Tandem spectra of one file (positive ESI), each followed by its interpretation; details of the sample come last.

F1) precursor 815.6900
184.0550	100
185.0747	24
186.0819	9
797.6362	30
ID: Best ion formula, uncertain: C47H94N2O6P+. What was isolated is the M+2 isotope of that ion. Eluted at 23.3 min.

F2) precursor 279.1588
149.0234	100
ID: Ion C16H23O4+, likely [M+H]+ of C16H22O4; structure open. Confidence 0.85. Eluted at 23.8 min.
Peak assignments: 149.0234 C8H5O3+
Ranked candidates for C16H22O4 [M+H]+: Dibutyl phthalate, CCCCOC(=O)c1ccccc1C(=O)OCCCC 27%; Diisobutyl phthalate, CC(C)COC(=O)c1ccccc1C(=O)OCC(C)C 7%; Octyl hydrogen phthalate, CCCCCCCCOC(=O)c1ccccc1C(=O)O 6%; other 60%

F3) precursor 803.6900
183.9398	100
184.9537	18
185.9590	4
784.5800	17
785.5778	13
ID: Best ion formula, uncertain: C46H94N2O6P+. What was isolated is the M+2 isotope of that ion. Eluted at 24.0 min.

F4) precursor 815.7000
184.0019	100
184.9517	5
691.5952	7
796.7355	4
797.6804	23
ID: Best ion formula, uncertain: C47H96N2O6P+. Eluted at 24.1 min.

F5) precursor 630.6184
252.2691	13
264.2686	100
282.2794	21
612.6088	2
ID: Tentatively the lipid Cer 42:2;O2 (C42H81NO3, [M+H-H2O]+). Confidence 0.67. Eluted at 24.3 min.
Peak assignments: 282.2794 C18H36NO+; 264.2686 C18H34N+; 252.2691 C17H34N+

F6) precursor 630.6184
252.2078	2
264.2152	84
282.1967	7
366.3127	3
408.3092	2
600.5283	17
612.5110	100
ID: Ion formula C42H80NO2+; adduct and structure open. A better scan would help confirm this. Some main peaks are unassigned, so the spectrum may be mixed. Eluted at 24.3 min.

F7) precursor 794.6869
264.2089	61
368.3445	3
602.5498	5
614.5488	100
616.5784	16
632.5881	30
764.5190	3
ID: Ion C48H92NO7+, likely [M+H-H2O]+ of C48H93NO8; structure open. A better scan would help confirm this. Confidence 0.92. Eluted at 24.3 min.
Peak assignments: 632.5881 C45H76O+•; 616.5784 C41H76O3+•; 602.5498 C39H72NO3+; 264.2089 C17H28O2+•

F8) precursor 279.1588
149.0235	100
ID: Ion C16H23O4+, likely [M+H]+ of C16H22O4; structure open. Confidence 0.82. Eluted at 24.5 min.
Peak assignments: 149.0235 C8H5O3+
Ranked candidates for C16H22O4 [M+H]+: Dibutyl phthalate, CCCCOC(=O)c1ccccc1C(=O)OCCCC 27%; Diisobutyl phthalate, CC(C)COC(=O)c1ccccc1C(=O)OCC(C)C 6%; Octyl hydrogen phthalate, CCCCCCCCOC(=O)c1ccccc1C(=O)O 6%; other 61%

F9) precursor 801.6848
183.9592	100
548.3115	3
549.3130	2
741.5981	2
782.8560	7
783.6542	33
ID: Best ion formula, uncertain: C46H94N2O6P+. A better scan would help confirm this. Some main peaks are unassigned, so the spectrum may be mixed. Eluted at 24.6 min.

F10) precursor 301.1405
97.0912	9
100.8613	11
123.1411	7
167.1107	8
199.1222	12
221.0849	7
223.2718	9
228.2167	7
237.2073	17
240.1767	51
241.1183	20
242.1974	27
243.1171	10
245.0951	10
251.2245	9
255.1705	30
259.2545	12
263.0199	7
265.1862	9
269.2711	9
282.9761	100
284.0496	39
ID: Ion formula C16H22NaO4+; adduct and structure open. Another ion of the same compound would help confirm this. Some main peaks are unassigned, so the spectrum may be mixed. Eluted at 24.6 min.

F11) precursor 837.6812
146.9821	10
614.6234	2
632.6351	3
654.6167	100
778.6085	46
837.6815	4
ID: Likely the lipid SM 42:1;O2 (C47H95N2O6P, [M+Na]+). Confidence 0.83. Eluted at 24.6 min.
Peak assignments: 837.6815 C47H95N2NaO6P+ (precursor); 778.6085 C44H86NNaO6P+ loss of C3H9N; 146.9821 C2H5NaO4P+

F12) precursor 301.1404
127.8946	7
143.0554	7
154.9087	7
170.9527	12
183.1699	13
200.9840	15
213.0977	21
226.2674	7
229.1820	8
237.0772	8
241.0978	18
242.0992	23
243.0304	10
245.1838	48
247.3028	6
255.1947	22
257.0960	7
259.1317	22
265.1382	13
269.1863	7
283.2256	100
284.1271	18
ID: Ion formula C16H22NaO4+; adduct and structure open. Another ion of the same compound would help confirm this. Some main peaks are unassigned, so the spectrum may be mixed. Eluted at 24.7 min.

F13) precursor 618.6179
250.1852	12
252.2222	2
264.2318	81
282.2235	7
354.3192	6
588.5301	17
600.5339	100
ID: Ion formula C41H80NO2+; adduct and structure open. A better scan would help confirm this. Some main peaks are unassigned, so the spectrum may be mixed. Eluted at 24.8 min.

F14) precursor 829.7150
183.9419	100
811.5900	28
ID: Best ion formula, uncertain: C48H98N2O6P+. Some main peaks are unassigned, so the spectrum may be mixed. Eluted at 24.8 min.

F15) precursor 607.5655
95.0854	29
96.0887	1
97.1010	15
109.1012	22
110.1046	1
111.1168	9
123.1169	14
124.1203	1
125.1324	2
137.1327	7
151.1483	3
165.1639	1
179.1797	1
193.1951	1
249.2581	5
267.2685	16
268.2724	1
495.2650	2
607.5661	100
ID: Ion formula C39H75O4+; adduct and structure open. Confidence 1.00. Eluted at 24.8 min.
Peak assignments: 607.5661 C39H75O4+ (precursor); 267.2685 C18H35O+; 249.2581 C18H33+; 193.1951 C14H25+; 179.1797 C13H23+; 165.1639 C12H21+; 151.1483 C11H19+; 137.1327 C10H17+; 125.1324 C9H17+; 123.1169 C9H15+; 111.1168 C8H15+; 109.1012 C8H13+; 97.1010 C7H13+; 95.0854 C7H11+

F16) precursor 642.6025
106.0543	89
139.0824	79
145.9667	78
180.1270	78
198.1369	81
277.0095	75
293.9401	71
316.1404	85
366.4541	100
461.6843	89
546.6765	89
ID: Best ion formula, uncertain: C39H80NO5+. Eluted at 24.9 min.

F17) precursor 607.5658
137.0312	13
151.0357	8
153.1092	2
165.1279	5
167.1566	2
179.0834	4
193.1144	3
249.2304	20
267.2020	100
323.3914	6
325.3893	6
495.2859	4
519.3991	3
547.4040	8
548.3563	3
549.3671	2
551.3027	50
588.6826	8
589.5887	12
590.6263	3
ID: Ion formula C39H75O4+; adduct and structure open. A better scan would help confirm this. Eluted at 25.0 min.

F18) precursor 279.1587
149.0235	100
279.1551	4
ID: Ion C16H23O4+, likely [M+H]+ of C16H22O4; structure open. Confidence 0.82. Eluted at 25.0 min.
Peak assignments: 149.0235 C8H5O3+
Ranked candidates for C16H22O4 [M+H]+: Dibutyl phthalate, CCCCOC(=O)c1ccccc1C(=O)OCCCC 27%; Diisobutyl phthalate, CC(C)COC(=O)c1ccccc1C(=O)OCC(C)C 7%; Octyl hydrogen phthalate, CCCCCCCCOC(=O)c1ccccc1C(=O)O 7%; other 59%

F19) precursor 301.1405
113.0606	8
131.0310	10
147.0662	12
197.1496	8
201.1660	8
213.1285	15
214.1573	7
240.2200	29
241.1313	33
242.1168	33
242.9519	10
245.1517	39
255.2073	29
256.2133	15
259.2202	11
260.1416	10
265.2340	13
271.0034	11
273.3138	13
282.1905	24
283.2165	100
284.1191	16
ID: Best ion formula, uncertain: C16H22NaO4+. Possibly formed in the source. Some main peaks are unassigned, so the spectrum may be mixed. Eluted at 25.0 min.

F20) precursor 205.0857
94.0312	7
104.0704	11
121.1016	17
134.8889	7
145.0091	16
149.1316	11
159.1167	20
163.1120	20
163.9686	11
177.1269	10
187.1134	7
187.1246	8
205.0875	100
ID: Best ion formula, uncertain: C12H13O3+. A better scan would help confirm this. Eluted at 25.1 min.

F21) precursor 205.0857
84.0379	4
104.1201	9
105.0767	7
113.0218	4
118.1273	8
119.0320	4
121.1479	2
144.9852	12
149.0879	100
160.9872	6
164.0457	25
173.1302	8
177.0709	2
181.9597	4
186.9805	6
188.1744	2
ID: Best ion formula, uncertain: C12H13O3+. A better scan would help confirm this. Some main peaks are unassigned, so the spectrum may be mixed. Eluted at 25.1 min.

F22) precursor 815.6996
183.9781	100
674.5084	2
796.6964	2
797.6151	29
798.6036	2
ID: Best ion formula, uncertain: C47H96N2O6P+. A better scan would help confirm this. Eluted at 25.2 min.

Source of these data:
Organism: Homo sapiens
Instrument: LTQ Velos ETD
Study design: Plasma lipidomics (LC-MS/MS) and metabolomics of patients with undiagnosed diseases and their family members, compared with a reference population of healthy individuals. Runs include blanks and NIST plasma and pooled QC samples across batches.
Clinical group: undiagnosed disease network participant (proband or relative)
Material: blood plasma
Method: LC-MS/MS lipidomics, positive mode
Project: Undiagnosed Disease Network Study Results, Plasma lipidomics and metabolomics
